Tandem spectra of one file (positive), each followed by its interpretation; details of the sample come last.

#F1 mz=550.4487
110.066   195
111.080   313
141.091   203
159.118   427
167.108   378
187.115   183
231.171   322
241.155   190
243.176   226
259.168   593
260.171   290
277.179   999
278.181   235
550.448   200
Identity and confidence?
Low-mass fragments fit 159.118 C12H15+. Observed at 8.8 min.

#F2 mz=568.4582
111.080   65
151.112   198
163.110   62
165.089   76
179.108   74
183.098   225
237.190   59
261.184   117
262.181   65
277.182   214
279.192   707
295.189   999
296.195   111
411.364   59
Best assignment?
Best ion formula, uncertain: C33H62NO6+. A better scan would help confirm this. Confidence 0.84. Observed at 8.9 min.
Annotated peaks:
  111.080 C7H11O+
  151.112 C10H15O+
  261.184 C17H25O2+
  262.181 C16H24NO2+
  295.189 C17H27O4+

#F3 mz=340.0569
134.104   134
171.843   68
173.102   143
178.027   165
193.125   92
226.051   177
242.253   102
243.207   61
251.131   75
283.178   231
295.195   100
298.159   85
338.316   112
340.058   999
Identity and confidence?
Low-mass fragments fit 173.102 C6H13N4O2+. Observed at 9.0 min.

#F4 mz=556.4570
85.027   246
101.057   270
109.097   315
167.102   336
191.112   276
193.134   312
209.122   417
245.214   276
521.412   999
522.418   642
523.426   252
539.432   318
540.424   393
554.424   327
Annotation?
Mass differences fit NH3 to 539.432. Observed at 9.0 min.

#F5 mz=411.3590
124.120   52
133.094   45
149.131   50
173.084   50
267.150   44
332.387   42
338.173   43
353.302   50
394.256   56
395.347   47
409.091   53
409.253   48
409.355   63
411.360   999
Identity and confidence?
Best ion formula, uncertain: C29H47O+. A better scan would help confirm this. Observed at 9.0 min.

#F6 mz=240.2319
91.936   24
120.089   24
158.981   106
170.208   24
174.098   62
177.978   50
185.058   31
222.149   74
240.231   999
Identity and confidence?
Best ion formula, uncertain: C15H30NO+. A better scan would help confirm this. Observed at 9.2 min.

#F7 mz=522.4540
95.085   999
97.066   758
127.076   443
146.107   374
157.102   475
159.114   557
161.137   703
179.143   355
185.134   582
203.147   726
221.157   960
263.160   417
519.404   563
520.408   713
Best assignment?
Low-mass fragments fit 157.102 C12H13+, 97.066 C6H9O+, 95.085 C7H11+. Observed at 9.3 min.

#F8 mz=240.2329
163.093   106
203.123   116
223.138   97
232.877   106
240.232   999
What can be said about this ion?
The ion is C15H30NO+. A better scan would help confirm this. Observed at 9.3 min.

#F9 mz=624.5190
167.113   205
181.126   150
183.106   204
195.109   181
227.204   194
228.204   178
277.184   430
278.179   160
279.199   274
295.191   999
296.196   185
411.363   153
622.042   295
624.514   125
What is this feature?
No confident match or formula. Observed at 9.6 min.

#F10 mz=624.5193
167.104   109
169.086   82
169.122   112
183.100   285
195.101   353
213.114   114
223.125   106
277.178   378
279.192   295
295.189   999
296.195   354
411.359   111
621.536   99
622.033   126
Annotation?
Best ion formula, uncertain: C37H70NO6+. Confidence 0.58. Observed at 9.6 min.
Annotated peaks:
  169.086 C9H13O3+
  169.122 C10H17O2+
  183.100 C10H15O3+
  195.101 C11H15O3+
  277.178 C17H25O3+
  295.189 C17H27O4+

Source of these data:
MS platform: maXis
Run details: run type: blank
Study: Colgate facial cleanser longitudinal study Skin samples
